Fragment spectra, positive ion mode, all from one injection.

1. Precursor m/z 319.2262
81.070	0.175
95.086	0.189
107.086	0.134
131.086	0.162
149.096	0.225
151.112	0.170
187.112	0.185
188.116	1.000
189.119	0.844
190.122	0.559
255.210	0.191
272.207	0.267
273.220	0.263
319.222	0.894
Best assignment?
The ion is C20H31O3+. This scan alone may not settle the call. tR 364 s.

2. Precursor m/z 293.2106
55.055	0.055 "C4H7+"
67.055	0.139 "C5H7+"
69.070	0.118 "C5H9+"
79.055	0.094 "C6H7+"
81.070	0.184 "C6H9+"
83.086	0.040 "C6H11+"
91.054	0.041 "C7H7+"
93.070	0.118 "C7H9+"
95.050	0.156 "C6H7O+"
95.086	0.202 "C7H11+"
97.065	0.049 "C6H9O+"
99.081	0.031 "C6H11O+"
105.070	0.082 "C8H9+"
107.086	0.086 "C8H11+"
108.081	0.042
109.101	0.113 "C8H13+"
121.101	0.107 "C9H13+"
123.081	0.091 "C8H11O+"
131.086	0.055 "C10H11+"
133.101	0.050 "C10H13+"
135.117	0.053 "C10H15+"
137.096	0.039 "C9H13O+"
145.102	0.047 "C11H13+"
149.096	0.035 "C10H13O+"
149.132	0.036 "C11H17+"
151.112	0.235 "C10H15O+"
159.117	0.039 "C12H15+"
161.097	0.031
163.113	0.051 "C11H15O+"
168.102	0.271
177.127	0.094 "C12H17O+"
179.144	0.032 "C12H19O+"
223.134	0.031 "C13H19O3+"
257.190	0.049 "C18H25O+"
275.200	0.188 "C18H27O2+"
293.211	1.000 "precursor"
Identity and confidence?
The ion is C18H29O3+. Likely class: Fatty Acyls. tR 364 s.

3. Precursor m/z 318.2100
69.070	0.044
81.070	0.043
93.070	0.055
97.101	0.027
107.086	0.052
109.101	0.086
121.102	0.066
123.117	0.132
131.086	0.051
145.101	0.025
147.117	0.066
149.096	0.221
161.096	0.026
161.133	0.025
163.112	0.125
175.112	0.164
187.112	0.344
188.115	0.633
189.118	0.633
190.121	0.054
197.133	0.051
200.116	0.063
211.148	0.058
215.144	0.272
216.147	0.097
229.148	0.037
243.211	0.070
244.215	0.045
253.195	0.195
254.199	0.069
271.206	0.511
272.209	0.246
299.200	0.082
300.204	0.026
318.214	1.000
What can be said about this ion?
Fragments with one fitting formula: 123.117 C9H15+, 109.101 C8H13+, 107.086 C8H11+, 93.070 C7H9+, 81.070 C6H9+, 69.070 C5H9+. tR 365 s.

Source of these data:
Source: Rattus norvegicus
MS platform: Q Exactive
Preparation in this study: Fecal extracts analysed by reversed-phase C18 LC-MS/MS on a Q Exactive in positive mode.
Sample: treatment: prebiotic diet; material: feces; setting: normal light-dark cycle
Study: ONR Primary - Rat - fecal
